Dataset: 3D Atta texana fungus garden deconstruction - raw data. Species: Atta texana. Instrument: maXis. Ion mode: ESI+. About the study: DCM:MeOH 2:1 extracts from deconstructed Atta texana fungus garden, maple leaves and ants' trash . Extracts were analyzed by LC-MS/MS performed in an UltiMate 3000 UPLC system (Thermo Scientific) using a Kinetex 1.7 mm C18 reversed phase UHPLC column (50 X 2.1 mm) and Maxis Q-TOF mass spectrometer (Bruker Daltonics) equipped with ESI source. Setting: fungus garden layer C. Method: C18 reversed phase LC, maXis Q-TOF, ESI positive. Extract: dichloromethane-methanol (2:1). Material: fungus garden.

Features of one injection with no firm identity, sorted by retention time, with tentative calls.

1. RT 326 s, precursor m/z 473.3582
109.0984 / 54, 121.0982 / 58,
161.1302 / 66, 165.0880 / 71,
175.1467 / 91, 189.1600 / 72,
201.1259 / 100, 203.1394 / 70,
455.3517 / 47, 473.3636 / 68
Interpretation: No confident formula. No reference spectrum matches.

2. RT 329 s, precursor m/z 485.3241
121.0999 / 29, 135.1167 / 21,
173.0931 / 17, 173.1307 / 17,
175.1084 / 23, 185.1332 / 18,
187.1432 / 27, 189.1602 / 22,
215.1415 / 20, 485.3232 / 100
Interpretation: Ion formula C30H45O5+; adduct and structure open.

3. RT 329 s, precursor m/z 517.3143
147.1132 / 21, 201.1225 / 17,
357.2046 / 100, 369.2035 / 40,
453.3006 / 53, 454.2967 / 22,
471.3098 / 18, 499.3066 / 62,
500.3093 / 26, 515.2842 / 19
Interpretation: Ion formula C30H45O7+; adduct and structure open. This scan alone may not settle the call.

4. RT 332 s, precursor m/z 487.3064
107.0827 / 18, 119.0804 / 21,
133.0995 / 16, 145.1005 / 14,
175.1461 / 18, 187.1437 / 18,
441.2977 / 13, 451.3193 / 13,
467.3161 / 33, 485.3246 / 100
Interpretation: Ion formula probably C29H43O6+. Some main peaks are unassigned, so the spectrum may be mixed.

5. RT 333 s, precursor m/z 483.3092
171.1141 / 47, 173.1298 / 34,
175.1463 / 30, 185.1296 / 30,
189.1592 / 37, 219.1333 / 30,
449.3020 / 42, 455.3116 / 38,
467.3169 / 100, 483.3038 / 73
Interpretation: No confident formula. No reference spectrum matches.

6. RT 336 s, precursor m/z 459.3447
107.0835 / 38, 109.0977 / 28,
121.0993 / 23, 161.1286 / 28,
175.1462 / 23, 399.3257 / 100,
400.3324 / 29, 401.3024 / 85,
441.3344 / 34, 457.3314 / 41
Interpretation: Ion formula C29H47O4+; adduct and structure open. This scan alone may not settle the call.

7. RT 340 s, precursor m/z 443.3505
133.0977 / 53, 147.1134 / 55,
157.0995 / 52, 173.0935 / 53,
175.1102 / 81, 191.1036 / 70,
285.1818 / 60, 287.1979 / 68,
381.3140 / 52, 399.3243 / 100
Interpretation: No confident formula. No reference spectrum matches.

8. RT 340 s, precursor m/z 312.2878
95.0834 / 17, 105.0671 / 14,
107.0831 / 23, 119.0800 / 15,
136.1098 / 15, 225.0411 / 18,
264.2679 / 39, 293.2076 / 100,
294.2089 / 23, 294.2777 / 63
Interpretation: Ion formula C19H38NO2+; adduct and structure open. Some main peaks are unassigned, so the spectrum may be mixed.

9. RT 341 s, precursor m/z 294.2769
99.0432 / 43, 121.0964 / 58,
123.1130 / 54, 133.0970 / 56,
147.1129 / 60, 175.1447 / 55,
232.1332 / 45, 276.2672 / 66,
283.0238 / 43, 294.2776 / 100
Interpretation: Ion formula C19H36NO+; adduct and structure open. This scan alone may not settle the call.

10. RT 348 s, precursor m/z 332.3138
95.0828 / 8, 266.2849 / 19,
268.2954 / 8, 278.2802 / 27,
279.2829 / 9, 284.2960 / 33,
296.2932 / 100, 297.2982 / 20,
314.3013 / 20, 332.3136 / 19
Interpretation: Ion C19H42NO3+, likely [M+H]+ of C19H41NO3; structure open. This scan alone may not settle the call.
Annotated peaks: 266.2849 C18H36N+ (CH6O3 lost); 284.2960 C18H38NO+ (CH4O2 lost); 296.2932 C19H38NO+ (2 H2O lost); 332.3136 C19H42NO3+ precursor

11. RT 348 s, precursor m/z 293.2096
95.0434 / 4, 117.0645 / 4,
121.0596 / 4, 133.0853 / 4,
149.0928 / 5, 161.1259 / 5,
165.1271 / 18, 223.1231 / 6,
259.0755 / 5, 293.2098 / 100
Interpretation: Ion formula probably C18H29O3+. This scan alone may not settle the call.

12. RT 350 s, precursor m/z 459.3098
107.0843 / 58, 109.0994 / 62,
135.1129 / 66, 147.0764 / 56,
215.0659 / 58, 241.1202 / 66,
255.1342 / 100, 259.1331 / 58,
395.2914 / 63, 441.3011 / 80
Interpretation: Ion formula C28H43O5+; adduct and structure open. This scan alone may not settle the call. Some main peaks are unassigned, so the spectrum may be mixed.

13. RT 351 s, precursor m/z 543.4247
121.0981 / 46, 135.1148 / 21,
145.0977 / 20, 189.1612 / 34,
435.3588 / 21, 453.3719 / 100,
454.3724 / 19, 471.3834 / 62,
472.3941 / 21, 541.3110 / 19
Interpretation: No confident formula. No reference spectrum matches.

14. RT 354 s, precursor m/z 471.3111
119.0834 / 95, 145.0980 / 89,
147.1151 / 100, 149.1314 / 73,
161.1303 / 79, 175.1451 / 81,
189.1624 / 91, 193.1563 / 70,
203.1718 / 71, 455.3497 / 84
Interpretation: Ion formula probably C29H43O5+. Some main peaks are unassigned, so the spectrum may be mixed.

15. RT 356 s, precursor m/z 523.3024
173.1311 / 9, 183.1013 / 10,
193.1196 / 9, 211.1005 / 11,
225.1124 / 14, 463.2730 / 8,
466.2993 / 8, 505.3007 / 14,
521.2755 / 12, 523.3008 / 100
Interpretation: Ion formula probably C30H44NaO6+.

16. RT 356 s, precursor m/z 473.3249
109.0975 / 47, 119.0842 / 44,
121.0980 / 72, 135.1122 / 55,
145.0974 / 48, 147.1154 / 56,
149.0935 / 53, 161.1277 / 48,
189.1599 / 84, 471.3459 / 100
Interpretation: Ion formula C29H45O5+; adduct and structure open. This scan alone may not settle the call. Some main peaks are unassigned, so the spectrum may be mixed.

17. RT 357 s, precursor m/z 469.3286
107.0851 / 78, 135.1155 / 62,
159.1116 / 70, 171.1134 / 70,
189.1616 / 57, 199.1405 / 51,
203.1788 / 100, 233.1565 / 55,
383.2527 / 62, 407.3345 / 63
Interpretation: Ion formula probably C30H45O4+. Some main peaks are unassigned, so the spectrum may be mixed.

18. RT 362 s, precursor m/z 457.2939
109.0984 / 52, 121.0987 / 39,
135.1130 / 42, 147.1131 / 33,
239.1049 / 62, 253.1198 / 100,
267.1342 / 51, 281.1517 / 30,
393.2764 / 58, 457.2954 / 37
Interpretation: Ion formula C28H41O5+; adduct and structure open. This scan alone may not settle the call. Some main peaks are unassigned, so the spectrum may be mixed.

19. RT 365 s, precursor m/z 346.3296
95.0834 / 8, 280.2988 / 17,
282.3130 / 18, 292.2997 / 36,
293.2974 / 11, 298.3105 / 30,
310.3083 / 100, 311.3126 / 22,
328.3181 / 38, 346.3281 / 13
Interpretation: Ion formula C20H44NO3+; adduct and structure open. This scan alone may not settle the call.

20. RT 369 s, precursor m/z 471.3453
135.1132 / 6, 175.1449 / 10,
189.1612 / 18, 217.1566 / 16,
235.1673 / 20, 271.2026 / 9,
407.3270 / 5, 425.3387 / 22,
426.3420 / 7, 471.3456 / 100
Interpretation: Ion formula C30H47O4+; adduct and structure open. This scan alone may not settle the call.

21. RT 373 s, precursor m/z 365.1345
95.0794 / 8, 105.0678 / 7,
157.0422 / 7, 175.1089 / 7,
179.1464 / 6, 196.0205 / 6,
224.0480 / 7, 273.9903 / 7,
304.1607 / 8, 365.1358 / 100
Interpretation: Ion formula probably C20H22NaO5+. This scan alone may not settle the call.

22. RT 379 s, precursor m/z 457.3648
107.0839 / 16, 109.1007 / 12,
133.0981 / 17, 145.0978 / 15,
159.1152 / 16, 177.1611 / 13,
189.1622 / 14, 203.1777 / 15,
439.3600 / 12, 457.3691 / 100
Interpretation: Ion formula probably C30H49O3+.

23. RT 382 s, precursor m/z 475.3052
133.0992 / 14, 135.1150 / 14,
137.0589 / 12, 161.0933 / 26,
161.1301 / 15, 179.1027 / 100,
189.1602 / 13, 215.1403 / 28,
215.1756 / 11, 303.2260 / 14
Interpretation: Ion formula C28H43O6+; adduct and structure open. This scan alone may not settle the call. Some main peaks are unassigned, so the spectrum may be mixed.

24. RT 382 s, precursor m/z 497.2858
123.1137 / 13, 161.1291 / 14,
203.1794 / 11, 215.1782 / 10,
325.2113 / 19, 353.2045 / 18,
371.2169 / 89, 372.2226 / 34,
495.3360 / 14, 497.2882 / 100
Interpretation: Ion formula probably C28H42NaO6+. This scan alone may not settle the call.

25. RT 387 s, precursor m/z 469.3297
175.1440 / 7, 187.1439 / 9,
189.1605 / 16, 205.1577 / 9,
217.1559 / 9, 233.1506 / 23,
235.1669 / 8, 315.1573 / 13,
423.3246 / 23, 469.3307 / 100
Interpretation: Ion formula C30H45O4+; adduct and structure open. This scan alone may not settle the call.

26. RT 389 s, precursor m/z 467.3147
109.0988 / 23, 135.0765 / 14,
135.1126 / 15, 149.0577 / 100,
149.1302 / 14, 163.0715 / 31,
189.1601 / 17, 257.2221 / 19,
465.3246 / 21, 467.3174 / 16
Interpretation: Ion formula probably C30H43O4+. This scan alone may not settle the call. Some main peaks are unassigned, so the spectrum may be mixed.

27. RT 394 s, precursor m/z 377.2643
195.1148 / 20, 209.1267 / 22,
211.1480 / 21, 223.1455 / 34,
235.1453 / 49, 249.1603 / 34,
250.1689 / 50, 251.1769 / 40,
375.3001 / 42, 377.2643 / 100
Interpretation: No confident formula. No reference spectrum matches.

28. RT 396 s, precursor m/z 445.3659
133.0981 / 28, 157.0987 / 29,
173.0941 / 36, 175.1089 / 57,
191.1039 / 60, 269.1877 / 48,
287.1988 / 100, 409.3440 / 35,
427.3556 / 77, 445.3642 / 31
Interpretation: Ion formula C29H49O3+; adduct and structure open. This scan alone may not settle the call. Some main peaks are unassigned, so the spectrum may be mixed.

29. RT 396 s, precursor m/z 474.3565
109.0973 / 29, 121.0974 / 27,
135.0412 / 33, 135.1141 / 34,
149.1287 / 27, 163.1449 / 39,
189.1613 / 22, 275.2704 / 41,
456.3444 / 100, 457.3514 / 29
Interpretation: Ion formula probably C29H48NO4+. This scan alone may not settle the call. Some main peaks are unassigned, so the spectrum may be mixed.

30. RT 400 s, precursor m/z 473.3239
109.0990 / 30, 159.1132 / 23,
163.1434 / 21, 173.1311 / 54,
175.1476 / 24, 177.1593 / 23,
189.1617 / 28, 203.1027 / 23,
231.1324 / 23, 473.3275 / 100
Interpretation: Ion formula probably C29H45O5+. This scan alone may not settle the call. Some main peaks are unassigned, so the spectrum may be mixed.

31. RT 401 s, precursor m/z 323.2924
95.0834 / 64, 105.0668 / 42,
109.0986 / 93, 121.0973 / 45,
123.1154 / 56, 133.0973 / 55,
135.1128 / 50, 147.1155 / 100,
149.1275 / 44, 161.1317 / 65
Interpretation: Ion formula probably C21H39O2+. This scan alone may not settle the call. Some main peaks are unassigned, so the spectrum may be mixed.

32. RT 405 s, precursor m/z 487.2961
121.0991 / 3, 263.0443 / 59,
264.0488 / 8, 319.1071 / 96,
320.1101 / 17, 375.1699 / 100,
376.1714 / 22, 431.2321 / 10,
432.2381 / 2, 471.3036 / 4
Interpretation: Ion formula C29H44O4P+; adduct and structure open. This scan alone may not settle the call.

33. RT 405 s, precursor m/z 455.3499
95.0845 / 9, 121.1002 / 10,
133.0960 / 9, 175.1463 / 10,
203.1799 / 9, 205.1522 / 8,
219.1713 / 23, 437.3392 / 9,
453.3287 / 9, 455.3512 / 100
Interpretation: Ion C30H47O3+, likely [M+H]+ of C30H46O3; structure open.

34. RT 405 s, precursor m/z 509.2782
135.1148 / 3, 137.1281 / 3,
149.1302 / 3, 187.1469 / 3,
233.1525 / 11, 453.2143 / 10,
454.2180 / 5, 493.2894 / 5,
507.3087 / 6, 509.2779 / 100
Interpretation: Ion formula probably C29H43NaO4P+. Another ion of the same compound would help confirm this.
